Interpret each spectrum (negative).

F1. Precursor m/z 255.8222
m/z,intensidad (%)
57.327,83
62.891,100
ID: Likely inorganic or metal-containing ion. A better scan would help confirm this. Confidence 0.78. RT 137 s. Collision energy 57.

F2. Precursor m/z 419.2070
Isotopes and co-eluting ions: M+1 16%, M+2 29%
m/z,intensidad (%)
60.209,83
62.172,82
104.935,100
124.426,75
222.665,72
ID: Ion formula C18H32ClN4O5-; adduct and structure open. This ion alone may not settle the call. Some main peaks are unassigned, so the spectrum may be mixed. RT 137 s. Collision energy 57.

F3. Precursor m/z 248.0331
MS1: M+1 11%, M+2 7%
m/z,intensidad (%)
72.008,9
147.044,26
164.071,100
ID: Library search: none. Ranked ion formulas (unconfirmed): C9H11ClNO5- 0.23. RT 137 s. Collision energy 57.

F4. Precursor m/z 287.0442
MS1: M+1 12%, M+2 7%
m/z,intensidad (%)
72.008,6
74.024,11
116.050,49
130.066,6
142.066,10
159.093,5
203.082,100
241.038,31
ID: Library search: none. Ranked ion formulas (unconfirmed): C11H12ClN2O5- 0.27. Mass differences fit CH2O2 to 241.038. RT 137 s. Collision energy 57.

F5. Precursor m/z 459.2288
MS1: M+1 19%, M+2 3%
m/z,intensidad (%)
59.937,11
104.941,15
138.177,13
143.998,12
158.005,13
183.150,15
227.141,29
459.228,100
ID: C20H35N4O6S-; most likely C20H36N4O6S as [M-H]-. No structure assigned. A better scan would help confirm this. Confidence 0.85. RT 138 s. Collision energy 57.
Assigned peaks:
143.998 = CH6NO5S-
183.150 = C10H19N2O-
459.228 = C20H35N4O6S- precursor

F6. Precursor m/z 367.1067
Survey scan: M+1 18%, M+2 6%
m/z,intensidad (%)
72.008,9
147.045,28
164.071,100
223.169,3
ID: Tentative composition C17H19O9-. A better scan would help confirm this. Some main peaks are unassigned, so the spectrum may be mixed. RT 138 s. Collision energy 57.

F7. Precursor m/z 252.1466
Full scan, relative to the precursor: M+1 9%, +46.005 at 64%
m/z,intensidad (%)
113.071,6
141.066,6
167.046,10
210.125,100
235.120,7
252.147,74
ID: [M-H]- of C11H19N5O2; a weak lead is Verpacamide A, NC(N)=NCCCC1NC(=O)C2CCCN2C1=O or something close to it. Likely class: Carboxylic acids and derivatives. Confidence 0.62. RT 138 s. Collision energy 57.
Assigned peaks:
113.071 = C5H9N2O-
141.066 = C6H9N2O2-
210.125 = C10H16N3O2-
235.120 = C11H15N4O2-
252.147 = C11H18N5O2- precursor
Structure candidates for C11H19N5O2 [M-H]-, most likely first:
Verpacamide A, NC(N)=NCCCC1NC(=O)C2CCCN2C1=O, p=0.62
not listed, p=0.38

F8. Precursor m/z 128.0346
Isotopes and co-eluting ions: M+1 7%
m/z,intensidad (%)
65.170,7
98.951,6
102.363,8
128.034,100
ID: Ion formula C5H6NO3-; adduct and structure open. Possibly formed in the source. RT 139 s. Collision energy 57.

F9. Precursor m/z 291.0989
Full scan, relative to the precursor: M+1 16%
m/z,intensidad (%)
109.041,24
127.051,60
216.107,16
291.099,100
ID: Tentative composition C14H15N2O5-. Confidence 0.54. RT 140 s. Collision energy 57.
Assigned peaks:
109.041 = C5H5N2O-
127.051 = C5H7N2O2-
291.099 = C14H15N2O5- precursor
Structure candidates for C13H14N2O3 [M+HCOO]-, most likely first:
Antineoplaston A10, O=C1CCC(NC(=O)Cc2ccccc2)C(=O)N1, p=0.30
not listed, p=0.70

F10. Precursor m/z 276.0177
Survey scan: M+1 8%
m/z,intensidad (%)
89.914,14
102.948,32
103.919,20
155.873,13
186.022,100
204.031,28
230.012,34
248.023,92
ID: Tentative composition C9H10NO7S-. Confidence 0.67. RT 141 s. Collision energy 57.
Assigned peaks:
186.022 = C7H8NO3S-
204.031 = C7H10NO4S-
230.012 = C8H8NO5S-
248.023 = C8H10NO6S-

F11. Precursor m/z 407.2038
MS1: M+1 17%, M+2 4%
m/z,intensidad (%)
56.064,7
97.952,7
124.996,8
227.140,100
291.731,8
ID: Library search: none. Ranked ion formulas (unconfirmed): C17H31N2O9- 0.20. Mass differences fit C6H12O6 to 227.140. RT 141 s. Collision energy 57.

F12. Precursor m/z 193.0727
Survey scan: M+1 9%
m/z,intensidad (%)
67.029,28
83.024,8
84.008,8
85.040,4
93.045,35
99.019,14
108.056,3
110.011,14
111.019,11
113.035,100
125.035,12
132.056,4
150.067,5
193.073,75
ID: [M-H]- of C8H10N4O2; a weak lead is Cyclo(-Gly-His), O=C1CNC(=O)C(Cc2cnc[nH]2)N1 or something close to it. Confidence 0.65. RT 142 s. Collision energy 57.
Assigned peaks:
67.029 = C3H3N2-
83.024 = C3H3N2O-
84.008 = C3H2NO2-
85.040 = C3H5N2O-
93.045 = C5H5N2-
99.019 = C3H3N2O2-
111.019 = C4H3N2O2-
113.035 = C4H5N2O2-
125.035 = C5H5N2O2-
150.067 = C7H8N3O-
193.073 = C8H9N4O2- precursor
Structure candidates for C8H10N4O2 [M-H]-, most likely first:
Cyclo(-Gly-His), O=C1CNC(=O)C(Cc2cnc[nH]2)N1, p=0.65
not listed, p=0.35

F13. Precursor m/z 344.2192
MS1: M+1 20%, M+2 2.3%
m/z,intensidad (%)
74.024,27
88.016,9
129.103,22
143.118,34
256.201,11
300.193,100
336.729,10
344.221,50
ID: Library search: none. Ranked ion formulas (unconfirmed): C16H30N3O5- 0.80. Top candidate: [M-H]- of C16H31N3O5. Under C16H30N3O5-: fragment formulas: 300.193 C14H26N3O4-, 256.201 C13H26N3O2-, 143.118 C7H15N2O-, 129.103 C6H13N2O-, 74.024 C2H4NO2-. RT 142 s. Collision energy 57.

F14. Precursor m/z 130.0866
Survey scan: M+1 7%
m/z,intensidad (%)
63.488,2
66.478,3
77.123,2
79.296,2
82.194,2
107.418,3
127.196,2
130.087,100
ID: Tentative composition C6H12NO2-. A better scan would help confirm this. RT 143 s. Collision energy 57.

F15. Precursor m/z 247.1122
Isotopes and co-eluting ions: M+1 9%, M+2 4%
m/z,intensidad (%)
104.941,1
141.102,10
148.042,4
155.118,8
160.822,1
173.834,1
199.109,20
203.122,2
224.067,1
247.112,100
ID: Likely CSCCC(NC(=O)C(N)C(C)C)C(=O)O or a close isomer (C10H20N2O3S, [M-H]-). Likely class: Carboxylic acids and derivatives. Confidence 0.84. RT 143 s. Collision energy 57.
Assigned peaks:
141.102 = C7H13N2O-
148.042 = C5H10NO2S-
155.118 = C8H15N2O-
199.109 = C9H15N2O3-
203.122 = C9H19N2OS-
247.112 = C10H19N2O3S- precursor
Structure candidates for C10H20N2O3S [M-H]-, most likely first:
CSCCC(NC(=O)C(N)C(C)C)C(=O)O, p=0.84
not listed, p=0.16

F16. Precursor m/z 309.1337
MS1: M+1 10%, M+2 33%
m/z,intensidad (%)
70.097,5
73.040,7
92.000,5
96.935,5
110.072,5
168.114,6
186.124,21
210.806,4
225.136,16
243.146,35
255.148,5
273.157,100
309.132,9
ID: C11H22ClN4O4-; most likely C11H22N4O4 as [M+Cl]-. No structure assigned. Confidence 0.71. RT 143 s. Collision energy 57.
Assigned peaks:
73.040 = C2H5N2O-
110.072 = C5H8N3-
186.124 = C8H16N3O2-
243.146 = C10H19N4O3-
273.157 = C11H21N4O4-
309.132 = C11H22ClN4O4- precursor
Structure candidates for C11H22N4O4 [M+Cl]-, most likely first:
CC(C)CC(NC(=O)C(N)CO)C(=O)NCC(N)=O, p=0.15
CCC(C)C(NC(=O)C(N)CO)C(=O)NCC(N)=O (in silico), p=0.06
not listed, p=0.79

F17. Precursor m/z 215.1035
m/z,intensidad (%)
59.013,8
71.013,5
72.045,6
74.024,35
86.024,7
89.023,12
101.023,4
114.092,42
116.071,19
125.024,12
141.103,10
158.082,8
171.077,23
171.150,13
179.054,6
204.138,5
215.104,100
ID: C9H15N2O4-; most likely C9H16N2O4 as [M-H]-. No structure assigned. Confidence 0.88. The spectrum may be mixed. RT 144 s. Collision energy 57.
Assigned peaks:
59.013 = C2H3O2-
71.013 = C3H3O2-
72.045 = C3H6NO-
74.024 = C2H4NO2-
86.024 = C3H4NO2-
89.023 = C3H5O3-
101.023 = C4H5O3-
114.092 = C6H12NO-
116.071 = C5H10NO2-
125.024 = C6H5O3-
141.103 = C7H13N2O-
158.082 = C7H12NO3-
171.077 = C7H11N2O3-
215.104 = C9H15N2O4- precursor

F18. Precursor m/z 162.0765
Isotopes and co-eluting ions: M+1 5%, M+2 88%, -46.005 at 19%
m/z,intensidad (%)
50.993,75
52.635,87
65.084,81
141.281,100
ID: Tentative composition C6H12NO4-. This ion alone may not settle the call. Some main peaks are unassigned, so the spectrum may be mixed. RT 144 s. Collision energy 57.

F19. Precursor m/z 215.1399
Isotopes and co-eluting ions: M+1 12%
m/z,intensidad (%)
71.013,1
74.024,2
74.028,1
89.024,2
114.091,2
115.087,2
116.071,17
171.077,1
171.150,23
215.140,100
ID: [M-H]- of C10H20N2O3; a weak lead is Valylvaline, CC(C)C(N)C(=O)NC(C(=O)O)C(C)C or something close to it. Likely class: Carboxylic acids and derivatives. Confidence 0.54. RT 144 s. Collision energy 57.
Assigned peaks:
71.013 = C3H3O2-
74.024 = C2H4NO2-
89.024 = C3H5O3-
114.091 = C6H12NO-
115.087 = C5H11N2O-
116.071 = C5H10NO2-
171.077 = C7H11N2O3-
171.150 = C9H19N2O-
215.140 = C10H19N2O3- precursor
Structure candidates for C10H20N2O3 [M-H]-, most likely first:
Valylvaline, CC(C)C(N)C(=O)NC(C(=O)O)C(C)C, p=0.54
2-(5-aminopentanoylamino)-3-methylbutanoic acid, CC(C)C(NC(=O)CCCCN)C(=O)O, p=0.08
3-methyl-2-[[2-(propan-2-ylamino)acetyl]amino]butanoic acid, CC(C)NCC(=O)NC(C(=O)O)C(C)C, p=0.03
not listed, p=0.35

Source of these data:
Acquired on: Thermo Q Exactive HF hybrid Orbitrap
Dose: 20 µM
Run type: medium control
Treatment: Zolmitriptan
Material: bacterial growth medium
Medium: Brain Heart Infusion
Title: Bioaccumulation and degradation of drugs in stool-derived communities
